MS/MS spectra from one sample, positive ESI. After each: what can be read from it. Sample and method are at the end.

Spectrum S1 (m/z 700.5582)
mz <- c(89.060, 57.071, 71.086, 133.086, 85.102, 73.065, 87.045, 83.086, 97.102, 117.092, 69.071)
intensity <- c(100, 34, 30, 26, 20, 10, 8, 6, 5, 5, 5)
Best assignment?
Low-mass fragments fit 133.086 C6H13O3+, 97.102 C7H13+, 89.060 C4H9O2+, 87.045 C4H7O2+, 85.102 C6H13+, 83.086 C6H11+, 73.065 C4H9O+, 71.086 C5H11+. Commonly read as 133.086 (polyethylene glycol unit), 89.060 (polyethylene glycol unit), though other structures fit. No confident formula. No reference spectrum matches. Retention time: 8.1 min.

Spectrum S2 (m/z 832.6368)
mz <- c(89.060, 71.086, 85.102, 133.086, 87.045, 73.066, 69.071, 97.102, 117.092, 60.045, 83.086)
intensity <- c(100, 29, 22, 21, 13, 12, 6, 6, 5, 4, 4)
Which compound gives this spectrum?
Low-mass fragments fit 133.086 C6H13O3+, 117.092 C6H13O2+, 97.102 C7H13+, 89.060 C4H9O2+, 87.045 C4H7O2+, 85.102 C6H13+, 71.086 C5H11+, 69.071 C5H9+. Commonly read as 133.086 (polyethylene glycol unit), 89.060 (polyethylene glycol unit), though other structures fit. No confident formula. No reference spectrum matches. Retention time: 8.1 min.

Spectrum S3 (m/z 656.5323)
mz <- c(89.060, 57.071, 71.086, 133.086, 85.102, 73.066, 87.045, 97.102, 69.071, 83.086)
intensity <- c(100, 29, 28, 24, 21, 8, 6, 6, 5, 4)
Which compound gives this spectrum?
Low-mass fragments fit 133.086 C6H13O3+, 97.102 C7H13+, 89.060 C4H9O2+, 87.045 C4H7O2+, 85.102 C6H13+, 73.066 C4H9O+, 71.086 C5H11+, 69.071 C5H9+. Commonly read as 133.086 (polyethylene glycol unit), 89.060 (polyethylene glycol unit), though other structures fit. No confident formula. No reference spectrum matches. Retention time: 8.1 min.

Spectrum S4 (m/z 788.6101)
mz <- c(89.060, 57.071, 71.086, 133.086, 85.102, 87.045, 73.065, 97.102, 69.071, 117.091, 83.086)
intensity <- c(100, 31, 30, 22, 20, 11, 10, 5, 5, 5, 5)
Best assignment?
Low-mass fragments fit 133.086 C6H13O3+, 117.091 C6H13O2+, 97.102 C7H13+, 89.060 C4H9O2+, 87.045 C4H7O2+, 85.102 C6H13+, 73.065 C4H9O+, 71.086 C5H11+, 69.071 C5H9+. Commonly read as 133.086 (polyethylene glycol unit), 89.060 (polyethylene glycol unit), though other structures fit. No confident formula. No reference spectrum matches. Retention time: 8.1 min.

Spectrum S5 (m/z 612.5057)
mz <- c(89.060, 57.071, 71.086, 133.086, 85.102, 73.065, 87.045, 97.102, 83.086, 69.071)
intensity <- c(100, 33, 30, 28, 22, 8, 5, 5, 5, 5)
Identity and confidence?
Low-mass fragments fit 133.086 C6H13O3+, 97.102 C7H13+, 89.060 C4H9O2+, 87.045 C4H7O2+, 85.102 C6H13+, 73.065 C4H9O+, 71.086 C5H11+. Commonly read as 133.086 (polyethylene glycol unit), 89.060 (polyethylene glycol unit), though other structures fit. No confident formula. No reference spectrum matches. Retention time: 8.1 min.

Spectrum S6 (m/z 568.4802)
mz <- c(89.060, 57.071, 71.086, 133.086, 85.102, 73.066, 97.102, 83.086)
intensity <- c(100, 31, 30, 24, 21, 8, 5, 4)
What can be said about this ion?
Low-mass fragments fit 133.086 C6H13O3+, 89.060 C4H9O2+, 85.102 C6H13+. Commonly read as 133.086 (polyethylene glycol unit), 89.060 (polyethylene glycol unit), though other structures fit. No confident formula. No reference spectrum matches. Retention time: 8.2 min.

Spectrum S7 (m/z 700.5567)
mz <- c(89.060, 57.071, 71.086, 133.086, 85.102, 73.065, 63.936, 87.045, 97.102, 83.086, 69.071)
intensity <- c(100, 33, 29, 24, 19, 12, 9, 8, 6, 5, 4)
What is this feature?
Low-mass fragments fit 133.086 C6H13O3+, 97.102 C7H13+, 89.060 C4H9O2+, 87.045 C4H7O2+, 85.102 C6H13+, 73.065 C4H9O+, 71.086 C5H11+. Commonly read as 133.086 (polyethylene glycol unit), 89.060 (polyethylene glycol unit), though other structures fit. No confident formula. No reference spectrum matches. Retention time: 8.2 min.

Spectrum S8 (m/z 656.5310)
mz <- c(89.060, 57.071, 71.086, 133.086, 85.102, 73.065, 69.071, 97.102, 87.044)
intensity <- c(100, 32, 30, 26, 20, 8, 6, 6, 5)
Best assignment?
Low-mass fragments fit 133.086 C6H13O3+, 97.102 C7H13+, 89.060 C4H9O2+, 85.102 C6H13+, 73.065 C4H9O+, 71.086 C5H11+, 69.071 C5H9+, 57.071 C4H9+. Commonly read as 133.086 (polyethylene glycol unit), 89.060 (polyethylene glycol unit), though other structures fit. No confident formula. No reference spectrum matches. Retention time: 8.2 min.

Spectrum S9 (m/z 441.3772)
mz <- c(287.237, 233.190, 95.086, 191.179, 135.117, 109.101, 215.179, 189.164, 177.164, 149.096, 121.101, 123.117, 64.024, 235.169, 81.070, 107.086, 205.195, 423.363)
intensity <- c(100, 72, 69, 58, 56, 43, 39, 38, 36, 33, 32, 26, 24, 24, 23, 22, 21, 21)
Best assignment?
Low-mass fragments fit 135.117 C10H15+, 123.117 C9H15+, 109.101 C8H13+, 107.086 C8H11+, 95.086 C7H11+, 81.070 C6H9+. No confident formula. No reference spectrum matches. Retention time: 8.2 min.

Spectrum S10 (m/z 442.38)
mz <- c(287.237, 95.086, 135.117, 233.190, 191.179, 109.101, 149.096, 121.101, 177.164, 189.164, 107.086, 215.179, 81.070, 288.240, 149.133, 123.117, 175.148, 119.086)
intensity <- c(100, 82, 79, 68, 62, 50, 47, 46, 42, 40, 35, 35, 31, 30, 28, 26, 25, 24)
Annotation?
Low-mass fragments fit 149.133 C11H17+, 149.096 C10H13O+, 135.117 C10H15+, 123.117 C9H15+, 119.086 C9H11+, 109.101 C8H13+, 107.086 C8H11+, 95.086 C7H11+, 81.070 C6H9+. No confident formula. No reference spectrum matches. Retention time: 8.2 min.

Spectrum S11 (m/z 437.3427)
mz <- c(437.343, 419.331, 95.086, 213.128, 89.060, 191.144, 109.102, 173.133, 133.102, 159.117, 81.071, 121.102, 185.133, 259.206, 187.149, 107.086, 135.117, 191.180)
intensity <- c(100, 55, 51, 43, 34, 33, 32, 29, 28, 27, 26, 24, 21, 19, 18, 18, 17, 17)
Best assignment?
Low-mass fragments fit 173.133 C13H17+, 159.117 C12H15+, 135.117 C10H15+, 133.102 C10H13+, 109.102 C8H13+, 107.086 C8H11+, 95.086 C7H11+, 89.060 C4H9O2+, 81.071 C6H9+. Commonly read as 89.060 (polyethylene glycol unit), though other structures fit. No confident formula. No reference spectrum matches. Retention time: 8.2 min.

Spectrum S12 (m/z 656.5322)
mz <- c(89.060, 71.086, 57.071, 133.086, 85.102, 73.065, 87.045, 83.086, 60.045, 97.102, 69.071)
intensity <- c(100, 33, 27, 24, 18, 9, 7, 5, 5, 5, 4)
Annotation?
Low-mass fragments fit 133.086 C6H13O3+, 89.060 C4H9O2+, 87.045 C4H7O2+, 85.102 C6H13+, 83.086 C6H11+, 73.065 C4H9O+, 71.086 C5H11+, 60.045 C2H6NO+, 57.071 C4H9+. Commonly read as 133.086 (polyethylene glycol unit), 89.060 (polyethylene glycol unit), though other structures fit. No confident formula. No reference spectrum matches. Retention time: 8.2 min.

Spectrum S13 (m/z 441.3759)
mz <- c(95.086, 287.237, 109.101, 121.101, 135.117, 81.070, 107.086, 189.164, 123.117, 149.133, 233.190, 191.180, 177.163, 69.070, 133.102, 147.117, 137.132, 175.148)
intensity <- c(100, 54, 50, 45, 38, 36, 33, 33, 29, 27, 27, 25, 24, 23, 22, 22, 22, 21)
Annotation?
Low-mass fragments fit 149.133 C11H17+, 147.117 C11H15+, 137.132 C10H17+, 135.117 C10H15+, 133.102 C10H13+, 123.117 C9H15+, 109.101 C8H13+, 107.086 C8H11+, 95.086 C7H11+, 81.070 C6H9+, 69.070 C5H9+. No confident formula. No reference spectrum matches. Retention time: 8.3 min.

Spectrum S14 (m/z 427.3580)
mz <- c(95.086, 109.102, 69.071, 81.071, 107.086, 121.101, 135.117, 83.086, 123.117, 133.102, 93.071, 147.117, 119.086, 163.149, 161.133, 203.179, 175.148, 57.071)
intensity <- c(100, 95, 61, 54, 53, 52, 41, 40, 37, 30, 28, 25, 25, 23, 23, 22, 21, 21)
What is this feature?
Low-mass fragments fit 163.149 C12H19+, 161.133 C12H17+, 147.117 C11H15+, 135.117 C10H15+, 133.102 C10H13+, 123.117 C9H15+, 119.086 C9H11+, 109.102 C8H13+, 107.086 C8H11+, 95.086 C7H11+, 93.071 C7H9+, 83.086 C6H11+, 81.071 C6H9+, 69.071 C5H9+. No confident formula. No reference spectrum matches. Retention time: 8.3 min.

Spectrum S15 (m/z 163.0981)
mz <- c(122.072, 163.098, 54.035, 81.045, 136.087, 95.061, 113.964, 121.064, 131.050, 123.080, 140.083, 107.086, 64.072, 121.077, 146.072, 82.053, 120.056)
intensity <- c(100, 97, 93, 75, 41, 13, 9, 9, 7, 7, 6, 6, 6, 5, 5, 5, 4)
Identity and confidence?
Low-mass fragments fit 136.087 C7H10N3+, 122.072 C6H8N3+, 121.077 C7H9N2+, 107.086 C8H11+, 95.061 C5H7N2+, 81.045 C4H5N2+. No confident formula. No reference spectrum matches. Retention time: 8.4 min.

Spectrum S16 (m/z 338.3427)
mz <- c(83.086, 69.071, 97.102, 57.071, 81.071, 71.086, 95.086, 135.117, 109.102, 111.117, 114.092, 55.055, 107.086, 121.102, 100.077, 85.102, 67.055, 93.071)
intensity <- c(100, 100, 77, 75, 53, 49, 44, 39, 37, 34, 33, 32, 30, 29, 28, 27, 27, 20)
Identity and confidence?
Low-mass fragments fit 135.117 C10H15+, 114.092 C6H12NO+, 111.117 C8H15+, 109.102 C8H13+, 107.086 C8H11+, 97.102 C7H13+, 95.086 C7H11+, 93.071 C7H9+, 85.102 C6H13+, 83.086 C6H11+. No confident formula. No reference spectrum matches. Retention time: 8.4 min.

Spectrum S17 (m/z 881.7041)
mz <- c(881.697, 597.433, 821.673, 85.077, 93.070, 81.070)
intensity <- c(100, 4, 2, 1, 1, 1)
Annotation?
Low-mass fragments fit 93.070 C7H9+, 85.077 C4H9N2+, 81.070 C6H9+. No confident formula. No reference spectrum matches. Retention time: 8.4 min.

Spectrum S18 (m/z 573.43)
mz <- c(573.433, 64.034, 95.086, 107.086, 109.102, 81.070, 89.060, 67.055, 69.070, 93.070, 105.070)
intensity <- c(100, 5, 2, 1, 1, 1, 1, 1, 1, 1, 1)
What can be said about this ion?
Low-mass fragments fit 109.102 C8H13+, 107.086 C8H11+, 105.070 C8H9+, 95.086 C7H11+, 93.070 C7H9+, 89.060 C4H9O2+, 81.070 C6H9+, 69.070 C5H9+, 67.055 C5H7+. Commonly read as 89.060 (polyethylene glycol unit), though other structures fit. No confident formula. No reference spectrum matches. Retention time: 8.5 min.

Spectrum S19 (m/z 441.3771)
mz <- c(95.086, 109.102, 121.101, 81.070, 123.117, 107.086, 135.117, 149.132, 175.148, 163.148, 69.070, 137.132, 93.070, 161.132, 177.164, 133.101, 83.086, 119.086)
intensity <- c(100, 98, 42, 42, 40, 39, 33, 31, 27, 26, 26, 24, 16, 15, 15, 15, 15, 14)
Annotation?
Low-mass fragments fit 163.148 C12H19+, 161.132 C12H17+, 149.132 C11H17+, 137.132 C10H17+, 135.117 C10H15+, 133.101 C10H13+, 123.117 C9H15+, 119.086 C9H11+, 109.102 C8H13+, 107.086 C8H11+, 95.086 C7H11+, 93.070 C7H9+, 83.086 C6H11+, 81.070 C6H9+, 69.070 C5H9+. No confident formula. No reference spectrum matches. Retention time: 8.5 min.

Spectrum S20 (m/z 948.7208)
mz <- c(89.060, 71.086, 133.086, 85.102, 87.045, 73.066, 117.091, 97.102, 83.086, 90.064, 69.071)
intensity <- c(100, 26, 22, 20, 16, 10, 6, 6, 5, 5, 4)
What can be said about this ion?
Low-mass fragments fit 133.086 C6H13O3+, 117.091 C6H13O2+, 97.102 C7H13+, 89.060 C4H9O2+, 87.045 C4H7O2+, 85.102 C6H13+, 83.086 C6H11+, 73.066 C4H9O+, 71.086 C5H11+. Commonly read as 133.086 (polyethylene glycol unit), 89.060 (polyethylene glycol unit), though other structures fit. No confident formula. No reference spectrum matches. Retention time: 8.6 min.

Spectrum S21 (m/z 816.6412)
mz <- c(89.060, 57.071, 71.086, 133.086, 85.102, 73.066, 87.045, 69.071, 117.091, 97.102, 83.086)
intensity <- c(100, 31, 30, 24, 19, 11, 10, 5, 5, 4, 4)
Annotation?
Low-mass fragments fit 133.086 C6H13O3+, 117.091 C6H13O2+, 89.060 C4H9O2+, 87.045 C4H7O2+, 85.102 C6H13+, 73.066 C4H9O+, 71.086 C5H11+, 69.071 C5H9+. Commonly read as 133.086 (polyethylene glycol unit), 89.060 (polyethylene glycol unit), though other structures fit. No confident formula. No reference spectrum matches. Retention time: 8.6 min.

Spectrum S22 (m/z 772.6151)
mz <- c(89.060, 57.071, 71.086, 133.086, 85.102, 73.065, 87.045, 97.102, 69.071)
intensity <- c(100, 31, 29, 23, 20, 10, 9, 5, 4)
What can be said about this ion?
Low-mass fragments fit 133.086 C6H13O3+, 89.060 C4H9O2+, 87.045 C4H7O2+, 85.102 C6H13+, 73.065 C4H9O+, 71.086 C5H11+. Commonly read as 133.086 (polyethylene glycol unit), 89.060 (polyethylene glycol unit), though other structures fit. No confident formula. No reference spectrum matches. Retention time: 8.6 min.

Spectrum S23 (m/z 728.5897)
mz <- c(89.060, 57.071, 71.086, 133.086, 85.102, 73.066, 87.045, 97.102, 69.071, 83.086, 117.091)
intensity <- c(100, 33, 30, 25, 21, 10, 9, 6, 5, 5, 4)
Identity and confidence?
Low-mass fragments fit 133.086 C6H13O3+, 97.102 C7H13+, 89.060 C4H9O2+, 87.045 C4H7O2+, 85.102 C6H13+, 73.066 C4H9O+, 71.086 C5H11+. Commonly read as 133.086 (polyethylene glycol unit), 89.060 (polyethylene glycol unit), though other structures fit. No confident formula. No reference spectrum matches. Retention time: 8.6 min.

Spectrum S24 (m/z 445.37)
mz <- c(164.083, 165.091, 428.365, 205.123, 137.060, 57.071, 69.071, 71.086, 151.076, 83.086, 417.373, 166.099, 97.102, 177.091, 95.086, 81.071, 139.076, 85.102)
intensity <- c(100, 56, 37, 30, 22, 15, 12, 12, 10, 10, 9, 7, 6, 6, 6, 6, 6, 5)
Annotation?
Low-mass fragments fit 97.102 C7H13+, 95.086 C7H11+, 83.086 C6H11+, 81.071 C6H9+, 71.086 C5H11+, 69.071 C5H9+. No confident formula. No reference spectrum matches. Retention time: 8.6 min.

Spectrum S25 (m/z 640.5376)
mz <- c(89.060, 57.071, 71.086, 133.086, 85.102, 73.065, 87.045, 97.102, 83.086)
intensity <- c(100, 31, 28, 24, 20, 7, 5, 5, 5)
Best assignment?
Low-mass fragments fit 133.086 C6H13O3+, 89.060 C4H9O2+, 85.102 C6H13+, 73.065 C4H9O+, 71.086 C5H11+. Commonly read as 133.086 (polyethylene glycol unit), 89.060 (polyethylene glycol unit), though other structures fit. No confident formula. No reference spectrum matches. Retention time: 8.6 min.

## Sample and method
Organism: Euphorbiaceae
Mass spectrometer: Q-Exactive Plus
Preparation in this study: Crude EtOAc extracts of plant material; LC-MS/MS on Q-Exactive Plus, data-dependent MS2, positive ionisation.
Material: plant crude extract
Setting: New Caledonia
Method: Q-Exactive Plus, ddMS2, positive mode
Extract: ethyl acetate
Title: New Caledonian Euphorbiaceae part2
